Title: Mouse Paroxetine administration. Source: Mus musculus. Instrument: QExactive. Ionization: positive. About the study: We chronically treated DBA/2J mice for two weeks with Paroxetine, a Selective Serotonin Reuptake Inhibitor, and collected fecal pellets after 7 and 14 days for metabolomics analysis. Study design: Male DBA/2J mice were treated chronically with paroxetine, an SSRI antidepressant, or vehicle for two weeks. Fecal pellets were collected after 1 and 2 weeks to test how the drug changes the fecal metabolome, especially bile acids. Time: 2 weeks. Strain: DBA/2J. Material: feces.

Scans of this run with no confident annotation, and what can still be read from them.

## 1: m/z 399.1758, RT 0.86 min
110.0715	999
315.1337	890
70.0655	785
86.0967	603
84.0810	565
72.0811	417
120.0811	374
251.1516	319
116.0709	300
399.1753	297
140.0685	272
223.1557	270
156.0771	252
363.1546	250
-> Losses from the precursor: 2 H2O to 363.1546. By mass alone: 116.0709 C5H10NO2+, 86.0967 C5H12N+, 84.0810 C5H10N+, 72.0811 C4H10N+, 70.0655 C4H8N+.

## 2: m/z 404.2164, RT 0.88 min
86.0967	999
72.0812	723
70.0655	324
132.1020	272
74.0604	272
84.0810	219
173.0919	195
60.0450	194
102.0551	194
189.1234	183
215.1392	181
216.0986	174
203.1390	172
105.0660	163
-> Tentative formulas, best first: C21H30N3O5+ 0.17. By mass alone: 173.0919 C7H13N2O3+, 105.0660 C3H9N2O2+, 102.0551 C4H8NO2+, 86.0967 C5H12N+, 84.0810 C5H10N+, 74.0604 C3H8NO+, 72.0812 C4H10N+, 70.0655 C4H8N+, 60.0450 C2H6NO+.

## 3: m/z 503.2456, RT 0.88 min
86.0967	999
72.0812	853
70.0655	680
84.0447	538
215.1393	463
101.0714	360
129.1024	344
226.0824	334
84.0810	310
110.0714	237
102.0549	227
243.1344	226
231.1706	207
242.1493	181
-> Ion formula probably C20H35N6O9+. A better scan would help confirm this. Confidence 0.73.
Peaks: 70.0655 C4H8N+ | 72.0812 C4H10N+ | 84.0447 C4H6NO+ | 84.0810 C5H10N+ | 86.0967 C5H12N+ | 101.0714 C4H9N2O+ | 102.0549 C4H8NO2+ | 110.0714 C5H8N3+ | 215.1393 C10H19N2O3+ | 226.0824 C9H12N3O4+ | 231.1706 C11H23N2O3+ | 242.1493 C11H20N3O3+

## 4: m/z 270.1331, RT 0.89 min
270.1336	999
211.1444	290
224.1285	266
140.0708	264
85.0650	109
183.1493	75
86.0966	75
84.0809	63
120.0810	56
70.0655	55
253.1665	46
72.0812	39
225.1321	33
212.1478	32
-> Ion formula probably C13H20NO5+. A better scan would help confirm this. Confidence 0.78.
Peaks: 70.0655 C4H8N+ | 72.0812 C4H10N+ | 84.0809 C5H10N+ | 85.0650 C5H9O+ | 86.0966 C5H12N+ | 140.0708 C7H10NO2+ | 224.1285 C12H18NO3+ | 270.1336 precursor

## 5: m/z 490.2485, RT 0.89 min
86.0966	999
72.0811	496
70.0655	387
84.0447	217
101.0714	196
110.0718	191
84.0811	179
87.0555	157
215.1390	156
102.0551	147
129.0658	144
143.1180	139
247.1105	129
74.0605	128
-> Ion C20H36N5O9+, likely [M+H]+ of C20H35N5O9; structure open. A better scan would help confirm this. Confidence 0.70.
Peaks: 70.0655 C4H8N+ | 72.0811 C4H10N+ | 74.0605 C3H8NO+ | 84.0447 C4H6NO+ | 84.0811 C5H10N+ | 86.0966 C5H12N+ | 87.0555 C3H7N2O+ | 101.0714 C4H9N2O+ | 102.0551 C4H8NO2+ | 110.0718 C5H8N3+ | 129.0658 C5H9N2O2+ | 143.1180 C7H15N2O+ | 215.1390 C10H19N2O3+ | 247.1105 C16H13N3+•

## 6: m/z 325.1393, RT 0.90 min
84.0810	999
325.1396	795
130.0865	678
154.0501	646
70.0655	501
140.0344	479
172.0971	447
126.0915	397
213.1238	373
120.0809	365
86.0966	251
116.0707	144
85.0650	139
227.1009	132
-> Tentative formulas, best first: C15H21N2O6+ 0.55. Top candidate: [M+H]+ of C15H20N2O6. If C15H21N2O6+: main product ions: 213.1238 C10H17N2O3+, 172.0971 C8H14NO3+, 154.0501 C7H8NO3+, 140.0344 C6H6NO3+, 130.0865 C6H12NO2+, 126.0915 C7H12NO+, 116.0707 C5H10NO2+, 86.0966 C5H12N+, 85.0650 C5H9O+, 84.0810 C5H10N+, 70.0655 C4H8N+.

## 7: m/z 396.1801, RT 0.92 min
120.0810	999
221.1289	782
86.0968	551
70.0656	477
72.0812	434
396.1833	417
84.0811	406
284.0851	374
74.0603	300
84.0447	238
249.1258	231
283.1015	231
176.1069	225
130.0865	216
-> Tentative formulas, best first: C15H30N3O7S+ 0.14. By mass alone: 130.0865 C6H12NO2+, 86.0968 C5H12N+, 84.0811 C5H10N+, 84.0447 C4H6NO+, 74.0603 C3H8NO+, 72.0812 C4H10N+, 70.0656 C4H8N+.

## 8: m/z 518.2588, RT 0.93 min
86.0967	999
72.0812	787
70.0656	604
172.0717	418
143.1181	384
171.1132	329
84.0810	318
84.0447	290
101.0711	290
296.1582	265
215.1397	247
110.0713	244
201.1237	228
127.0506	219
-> By mass alone: 172.0717 C6H10N3O3+, 143.1181 C7H15N2O+, 110.0713 C5H8N3+, 101.0711 C4H9N2O+, 86.0967 C5H12N+, 84.0810 C5H10N+, 84.0447 C4H6NO+, 72.0812 C4H10N+, 70.0656 C4H8N+.

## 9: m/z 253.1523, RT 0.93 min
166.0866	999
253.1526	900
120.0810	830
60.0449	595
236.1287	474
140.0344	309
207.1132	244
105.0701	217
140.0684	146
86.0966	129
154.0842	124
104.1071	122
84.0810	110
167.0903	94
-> Ion formula probably C11H22N2NaO3+. Confidence 0.74.
Peaks: 60.0449 C2H6NO+ | 84.0810 C5H10N+ | 86.0966 C5H12N+ | 104.1071 C5H14NO+ | 105.0701 C8H9+ | 140.0684 C5H11NNaO2+ | 154.0842 C6H13NNaO2+ | 166.0866 C9H12NO2+ | 253.1526 precursor

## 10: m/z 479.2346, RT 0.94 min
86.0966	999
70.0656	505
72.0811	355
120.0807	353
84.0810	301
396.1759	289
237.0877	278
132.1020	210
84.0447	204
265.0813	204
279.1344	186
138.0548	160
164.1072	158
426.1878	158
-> By mass alone: 86.0966 C5H12N+, 84.0810 C5H10N+, 84.0447 C4H6NO+, 72.0811 C4H10N+, 70.0656 C4H8N+.

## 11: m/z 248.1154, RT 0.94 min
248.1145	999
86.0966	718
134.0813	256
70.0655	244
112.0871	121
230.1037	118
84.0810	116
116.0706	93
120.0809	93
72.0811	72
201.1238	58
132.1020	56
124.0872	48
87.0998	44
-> Ion C11H14N5O2+, likely [M+H]+ of C11H13N5O2; structure open.

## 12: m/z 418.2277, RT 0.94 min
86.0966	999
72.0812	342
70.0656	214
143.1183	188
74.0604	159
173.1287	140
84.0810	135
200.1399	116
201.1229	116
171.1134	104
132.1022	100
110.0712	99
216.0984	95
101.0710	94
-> Ion formula probably C17H32N5O7+. A better scan would help confirm this. Confidence 0.54.
Peaks: 70.0656 C4H8N+ | 72.0812 C4H10N+ | 74.0604 C3H8NO+ | 84.0810 C5H10N+ | 86.0966 C5H12N+ | 101.0710 C4H9N2O+ | 110.0712 C5H8N3+ | 132.1022 C6H14NO2+ | 143.1183 C7H15N2O+ | 171.1134 C8H15N2O2+ | 173.1287 C8H17N2O2+ | 200.1399 C9H18N3O2+ | 201.1229 C9H17N2O3+ | 216.0984 C8H14N3O4+

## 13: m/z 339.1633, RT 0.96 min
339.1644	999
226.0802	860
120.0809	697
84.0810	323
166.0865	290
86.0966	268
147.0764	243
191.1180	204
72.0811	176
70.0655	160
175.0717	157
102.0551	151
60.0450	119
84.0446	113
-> Ion C13H24N4NaO5+, likely [M+Na]+ of C13H24N4O5; structure open. Confidence 0.78.
Peaks: 60.0450 C2H6NO+ | 70.0655 C4H8N+ | 72.0811 C4H10N+ | 84.0446 C4H6NO+ | 84.0810 C5H10N+ | 86.0966 C5H12N+ | 102.0551 C4H8NO2+ | 147.0764 C5H11N2O3+ | 166.0865 C9H12NO2+ | 175.0717 C6H11N2O4+ | 191.1180 C11H15N2O+ | 226.0802 C7H13N3NaO4+ | 339.1644 precursor

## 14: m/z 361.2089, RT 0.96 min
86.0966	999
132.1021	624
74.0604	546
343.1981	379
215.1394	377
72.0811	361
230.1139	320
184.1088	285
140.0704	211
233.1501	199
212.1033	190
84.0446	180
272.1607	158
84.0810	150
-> [M+H]+ of C15H28N4O6; a weak lead is Gln-Thr-Leu, CC(C)CC(NC(=O)C(NC(=O)C(N)CCC(N)=O)C(C)O)C(=O)O or something close to it. Confidence 0.51.
Chance of each structure for C15H28N4O6 [M+H]+: Gln-Thr-Leu, CC(C)CC(NC(=O)C(NC(=O)C(N)CCC(N)=O)C(C)O)C(=O)O (30%) | Gln-Thr-Ile, CCC(C)C(NC(=O)C(NC(=O)C(N)CCC(N)=O)C(C)O)C(=O)O (11%) | none of these (59%)
Peaks: 72.0811 C4H10N+ | 74.0604 C3H8NO+ | 84.0446 C4H6NO+ | 84.0810 C5H10N+ | 86.0966 C5H12N+ | 132.1021 C6H14NO2+ | 140.0704 C7H10NO2+ | 184.1088 C8H14N3O2+ | 212.1033 C9H14N3O3+ | 215.1394 C10H19N2O3+ | 230.1139 C9H16N3O4+ | 233.1501 C10H21N2O4+ | 272.1607 C12H22N3O4+ | 343.1981 C15H27N4O5+

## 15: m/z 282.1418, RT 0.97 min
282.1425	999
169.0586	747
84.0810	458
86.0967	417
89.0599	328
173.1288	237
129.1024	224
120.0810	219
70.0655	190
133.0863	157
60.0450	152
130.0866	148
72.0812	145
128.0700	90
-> Ion formula probably C11H21N3NaO4+. A better scan would help confirm this. Confidence 0.59.
Peaks: 60.0450 C2H6NO+ | 70.0655 C4H8N+ | 72.0812 C4H10N+ | 84.0810 C5H10N+ | 86.0967 C5H12N+ | 89.0599 C4H9O2+ | 128.0700 C6H10NO2+ | 130.0866 C6H12NO2+ | 133.0863 C6H13O3+ | 169.0586 C5H10N2NaO3+ | 173.1288 C8H17N2O2+ | 282.1425 precursor
